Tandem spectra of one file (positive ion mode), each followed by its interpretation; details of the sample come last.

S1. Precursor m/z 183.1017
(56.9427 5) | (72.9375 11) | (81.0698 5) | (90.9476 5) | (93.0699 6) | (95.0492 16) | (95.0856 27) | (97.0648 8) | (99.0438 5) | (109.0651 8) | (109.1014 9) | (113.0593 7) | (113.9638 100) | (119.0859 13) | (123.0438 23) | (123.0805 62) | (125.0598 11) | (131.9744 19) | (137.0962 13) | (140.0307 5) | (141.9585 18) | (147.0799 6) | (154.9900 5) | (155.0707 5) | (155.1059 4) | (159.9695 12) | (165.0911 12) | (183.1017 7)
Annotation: Likely formula C10H14O3 ([M+H]+, ion C10H15O3+). Confidence 0.81. Retention time: 382 s.
Peaks: 183.1017 C10H15O3+ precursor; 165.0911 C10H13O2+; 155.1059 C9H15O2+; 155.0707 C8H11O3+; 147.0799 C10H11O+; 137.0962 C9H13O+; 125.0598 C7H9O2+; 123.0438 C7H7O2+; 119.0859 C9H11+; 113.0593 C6H9O2+; 109.1014 C8H13+; 109.0651 C7H9O+; 99.0438 C5H7O2+; 97.0648 C6H9O+; 95.0856 C7H11+; 95.0492 C6H7O+; 93.0699 C7H9+; 81.0698 C6H9+

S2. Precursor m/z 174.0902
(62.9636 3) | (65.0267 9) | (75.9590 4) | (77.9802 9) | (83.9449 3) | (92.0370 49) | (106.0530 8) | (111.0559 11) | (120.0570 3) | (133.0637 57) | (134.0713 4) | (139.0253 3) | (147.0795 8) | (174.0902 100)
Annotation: Mass differences fit HCN to 147.0795. Fragments with one fitting formula: 134.0713 C7H8N3+. Retention time: 586 s.

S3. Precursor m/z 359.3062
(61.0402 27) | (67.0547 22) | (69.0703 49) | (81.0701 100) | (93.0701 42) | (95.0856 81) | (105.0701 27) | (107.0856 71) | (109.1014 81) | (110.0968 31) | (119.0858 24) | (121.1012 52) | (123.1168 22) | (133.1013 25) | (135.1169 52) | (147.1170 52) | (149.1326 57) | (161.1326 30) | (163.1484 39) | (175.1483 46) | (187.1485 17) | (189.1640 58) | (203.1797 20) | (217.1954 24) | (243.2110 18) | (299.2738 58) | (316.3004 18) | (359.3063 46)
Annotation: Best ion formula, uncertain: C23H39N2O+. This scan alone may not settle the call. Confidence 0.81. Retention time: 364 s.
Peaks: 359.3063 C23H39N2O+ precursor; 316.3004 C22H38N+; 299.2738 C22H35+; 243.2110 C18H27+; 217.1954 C16H25+; 203.1797 C15H23+; 189.1640 C14H21+; 187.1485 C14H19+; 175.1483 C13H19+; 163.1484 C12H19+; 161.1326 C12H17+; 149.1326 C11H17+; 147.1170 C11H15+; 135.1169 C10H15+; 133.1013 C10H13+; 123.1168 C9H15+; 121.1012 C9H13+; 119.0858 C9H11+; 110.0968 C7H12N+; 109.1014 C8H13+; 107.0856 C8H11+; 105.0701 C8H9+; 95.0856 C7H11+; 93.0701 C7H9+; 81.0701 C6H9+; 69.0703 C5H9+; 67.0547 C5H7+

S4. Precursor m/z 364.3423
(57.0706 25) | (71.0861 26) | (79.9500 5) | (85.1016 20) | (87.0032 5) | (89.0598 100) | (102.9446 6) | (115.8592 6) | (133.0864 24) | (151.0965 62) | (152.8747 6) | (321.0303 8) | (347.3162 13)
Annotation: Tentatively 2-[2-(2-tetradecoxyethoxy)ethoxy]ethanol, CCCCCCCCCCCCCCOCCOCCOCCO or a related isomer (C20H42O4, [M+NH4]+). Class: Organooxygen compounds. Confidence 0.52. Retention time: 394 s.
Structure candidates for C20H42O4 [M+NH4]+, most likely first: 2-[2-(2-tetradecoxyethoxy)ethoxy]ethanol, CCCCCCCCCCCCCCOCCOCCOCCO: 44%; not listed: 56%
Peaks: 347.3162 C20H43O4+; 151.0965 C6H15O4+; 85.1016 C6H13+; 71.0861 C5H11+; 57.0706 C4H9+

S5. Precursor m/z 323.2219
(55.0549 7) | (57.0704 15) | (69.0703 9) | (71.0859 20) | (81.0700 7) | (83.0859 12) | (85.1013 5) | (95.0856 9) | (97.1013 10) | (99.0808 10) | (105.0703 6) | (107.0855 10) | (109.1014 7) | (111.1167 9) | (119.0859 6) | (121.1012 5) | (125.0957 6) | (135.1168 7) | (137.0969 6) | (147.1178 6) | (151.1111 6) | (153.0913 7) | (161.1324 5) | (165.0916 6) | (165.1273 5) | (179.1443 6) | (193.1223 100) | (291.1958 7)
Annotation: Best ion formula, uncertain: C19H31O4+. Confidence 0.78. Retention time: 357 s.
Peaks: 291.1958 C18H27O3+; 193.1223 C12H17O2+; 165.1273 C11H17O+; 165.0916 C10H13O2+; 161.1324 C12H17+; 153.0913 C9H13O2+; 151.1111 C10H15O+; 147.1178 C11H15+; 137.0969 C9H13O+; 135.1168 C10H15+; 125.0957 C8H13O+; 121.1012 C9H13+; 119.0859 C9H11+; 111.1167 C8H15+; 109.1014 C8H13+; 107.0855 C8H11+; 105.0703 C8H9+; 99.0808 C6H11O+; 97.1013 C7H13+; 95.0856 C7H11+; 85.1013 C6H13+; 83.0859 C6H11+; 81.0700 C6H9+; 71.0859 C5H11+; 69.0703 C5H9+; 57.0704 C4H9+; 55.0549 C4H7+

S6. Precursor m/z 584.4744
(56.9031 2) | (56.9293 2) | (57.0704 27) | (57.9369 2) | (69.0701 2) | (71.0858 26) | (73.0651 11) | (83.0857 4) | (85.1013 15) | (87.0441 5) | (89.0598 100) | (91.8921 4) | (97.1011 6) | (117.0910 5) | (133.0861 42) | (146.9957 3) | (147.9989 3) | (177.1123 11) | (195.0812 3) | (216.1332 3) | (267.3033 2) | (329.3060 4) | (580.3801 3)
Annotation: Tentatively CCCCCCCCCCCCCCOCCOCCOCCOCCOCCOCCOCCOCCO or a related isomer (C30H62O9, [M+NH4]+). Class: Organooxygen compounds. Confidence 0.60. Retention time: 386 s.
Structure candidates for C30H62O9 [M+NH4]+, most likely first: CCCCCCCCCCCCCCOCCOCCOCCOCCOCCOCCOCCOCCO: 60%; not listed: 40%
Peaks: 177.1123 C8H17O4+; 133.0861 C6H13O3+; 117.0910 C6H13O2+; 97.1011 C7H13+; 89.0598 C4H9O2+; 87.0441 C4H7O2+; 85.1013 C6H13+; 83.0857 C6H11+; 73.0651 C4H9O+; 71.0858 C5H11+; 57.0704 C4H9+

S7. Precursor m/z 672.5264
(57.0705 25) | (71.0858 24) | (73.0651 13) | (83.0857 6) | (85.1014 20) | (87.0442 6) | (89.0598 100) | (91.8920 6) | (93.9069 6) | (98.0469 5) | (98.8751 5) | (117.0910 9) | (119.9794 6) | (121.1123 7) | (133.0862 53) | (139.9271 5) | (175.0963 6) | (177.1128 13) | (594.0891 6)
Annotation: Tentatively CCCCCCCCCCCCCCOCCOCCOCCOCCOCCOCCOCCOCCOCCOCCO or a related isomer (C34H70O11, [M+NH4]+). Class: Organooxygen compounds. Confidence 0.59. Retention time: 384 s.
Structure candidates for C34H70O11 [M+NH4]+, most likely first: CCCCCCCCCCCCCCOCCOCCOCCOCCOCCOCCOCCOCCOCCOCCO: 59%; not listed: 41%
Peaks: 177.1128 C8H17O4+; 175.0963 C8H15O4+; 133.0862 C6H13O3+; 117.0910 C6H13O2+; 89.0598 C4H9O2+; 87.0442 C4H7O2+; 85.1014 C6H13+; 83.0857 C6H11+; 73.0651 C4H9O+; 71.0858 C5H11+; 57.0705 C4H9+

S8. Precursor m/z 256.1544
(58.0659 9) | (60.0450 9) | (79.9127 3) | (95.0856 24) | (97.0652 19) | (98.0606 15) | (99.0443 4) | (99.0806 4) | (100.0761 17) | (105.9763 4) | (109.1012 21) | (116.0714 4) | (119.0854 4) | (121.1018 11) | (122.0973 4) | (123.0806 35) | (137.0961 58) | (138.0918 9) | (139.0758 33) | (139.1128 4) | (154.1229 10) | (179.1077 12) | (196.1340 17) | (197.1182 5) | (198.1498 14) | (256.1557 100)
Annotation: Best ion formula, uncertain: C13H22NO4+. Confidence 0.81. Retention time: 612 s.
Peaks: 256.1557 C13H22NO4+ precursor; 198.1498 C11H20NO2+; 197.1182 C11H17O3+; 196.1340 C11H18NO2+; 179.1077 C11H15O2+; 154.1229 C9H16NO+; 139.1128 C9H15O+; 139.0758 C8H11O2+; 138.0918 C8H12NO+; 137.0961 C9H13O+; 122.0973 C8H12N+; 121.1018 C9H13+; 119.0854 C9H11+; 116.0714 C5H10NO2+; 109.1012 C8H13+; 100.0761 C5H10NO+; 99.0806 C6H11O+; 99.0443 C5H7O2+; 98.0606 C5H8NO+; 97.0652 C6H9O+; 95.0856 C7H11+; 60.0450 C2H6NO+; 58.0659 C3H8N+

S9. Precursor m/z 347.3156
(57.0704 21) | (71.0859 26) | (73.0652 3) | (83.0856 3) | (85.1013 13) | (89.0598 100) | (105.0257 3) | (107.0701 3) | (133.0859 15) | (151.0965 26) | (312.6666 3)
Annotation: Tentatively 2-[2-(2-tetradecoxyethoxy)ethoxy]ethanol, CCCCCCCCCCCCCCOCCOCCOCCO or a related isomer (C20H42O4, [M+H]+). Class: Organooxygen compounds. Confidence 0.53. Retention time: 394 s.
Structure candidates for C20H42O4 [M+H]+, most likely first: 2-[2-(2-tetradecoxyethoxy)ethoxy]ethanol, CCCCCCCCCCCCCCOCCOCCOCCO: 41%; not listed: 59%
Peaks: 151.0965 C6H15O4+; 85.1013 C6H13+; 71.0859 C5H11+; 57.0704 C4H9+

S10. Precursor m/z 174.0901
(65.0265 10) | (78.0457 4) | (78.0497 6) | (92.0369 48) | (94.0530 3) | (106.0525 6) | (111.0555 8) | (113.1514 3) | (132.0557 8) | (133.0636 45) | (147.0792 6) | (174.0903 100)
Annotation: Mass differences fit HCN to 147.0792. Fragments with one fitting formula: 132.0557 C7H6N3+. Retention time: 525 s.

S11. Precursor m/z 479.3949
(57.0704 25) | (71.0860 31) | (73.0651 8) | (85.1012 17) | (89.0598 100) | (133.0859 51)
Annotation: Tentatively 3,6,9,12,15,18-Hexaoxadotriacontan-1-ol, CCCCCCCCCCCCCCOCCOCCOCCOCCOCCOCCO or a related isomer (C26H54O7, [M+H]+). Class: Organooxygen compounds. Confidence 0.67. Retention time: 391 s.
Structure candidates for C26H54O7 [M+H]+, most likely first: 3,6,9,12,15,18-Hexaoxadotriacontan-1-ol, CCCCCCCCCCCCCCOCCOCCOCCOCCOCCOCCO: 67%; not listed: 33%
Peaks: 85.1012 C6H13+; 73.0651 C4H9O+; 71.0860 C5H11+; 57.0704 C4H9+

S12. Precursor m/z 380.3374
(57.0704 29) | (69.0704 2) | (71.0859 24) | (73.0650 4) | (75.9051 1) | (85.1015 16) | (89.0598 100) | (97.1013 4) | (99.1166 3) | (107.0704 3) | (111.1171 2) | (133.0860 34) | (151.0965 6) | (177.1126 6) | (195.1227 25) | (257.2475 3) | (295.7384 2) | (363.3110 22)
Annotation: [M+NH4]+ of C20H42O5; probably 3,6,9,12-Tetraoxatetracosan-1-ol, CCCCCCCCCCCCOCCOCCOCCOCCO or a near isomer. Class: Organooxygen compounds. Confidence 0.80. Retention time: 355 s.
Structure candidates for C20H42O5 [M+NH4]+, most likely first: 3,6,9,12-Tetraoxatetracosan-1-ol, CCCCCCCCCCCCOCCOCCOCCOCCO: 80%; 2-[2-[2-[2-(5-methylundecoxy)ethoxy]ethoxy]ethoxy]ethanol, CCCCCCC(C)CCCCOCCOCCOCCOCCO: 5%; not listed: 15%
Peaks: 363.3110 C20H43O5+; 195.1227 C8H19O5+; 151.0965 C6H15O4+; 85.1015 C6H13+; 71.0859 C5H11+; 57.0704 C4H9+

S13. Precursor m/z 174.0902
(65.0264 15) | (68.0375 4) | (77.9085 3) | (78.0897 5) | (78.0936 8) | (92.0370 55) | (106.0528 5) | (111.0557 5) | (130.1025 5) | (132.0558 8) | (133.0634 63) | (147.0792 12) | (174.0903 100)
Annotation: Mass differences fit HCN to 147.0792. Fragments with one fitting formula: 132.0558 C7H6N3+. Retention time: 480 s.

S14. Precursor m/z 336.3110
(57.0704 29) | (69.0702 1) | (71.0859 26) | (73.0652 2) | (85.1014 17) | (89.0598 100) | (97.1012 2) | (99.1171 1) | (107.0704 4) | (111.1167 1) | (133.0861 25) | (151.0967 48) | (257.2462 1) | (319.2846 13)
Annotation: [M+NH4]+ of C18H38O4; probably Triethylene Glycol Monododecyl Ether, CCCCCCCCCCCCOCCOCCOCCO or a near isomer. Class: Organooxygen compounds. Confidence 0.79. Retention time: 356 s.
Structure candidates for C18H38O4 [M+NH4]+, most likely first: Triethylene Glycol Monododecyl Ether, CCCCCCCCCCCCOCCOCCOCCO: 79%; 2-[2-[2-(10-methylundecoxy)ethoxy]ethoxy]ethanol, CC(C)CCCCCCCCCOCCOCCOCCO: 3%; not listed: 18%
Peaks: 319.2846 C18H39O4+; 151.0967 C6H15O4+; 107.0704 C4H11O3+; 85.1014 C6H13+; 71.0859 C5H11+; 57.0704 C4H9+

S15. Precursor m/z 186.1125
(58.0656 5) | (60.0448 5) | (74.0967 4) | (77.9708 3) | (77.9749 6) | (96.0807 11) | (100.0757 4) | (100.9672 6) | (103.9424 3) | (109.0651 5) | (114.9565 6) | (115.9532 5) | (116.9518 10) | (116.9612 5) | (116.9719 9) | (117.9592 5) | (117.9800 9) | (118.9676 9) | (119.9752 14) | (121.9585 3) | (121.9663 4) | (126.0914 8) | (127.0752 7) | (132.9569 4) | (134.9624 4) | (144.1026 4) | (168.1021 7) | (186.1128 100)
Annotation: Ion formula C9H16NO3+; adduct and structure open. This scan alone may not settle the call. Retention time: 613 s.

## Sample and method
Organism: Homo sapiens
Mass spectrometer: Q Exactive
This injection: material: skin swab
Data set: Pharm vs Control Skin study
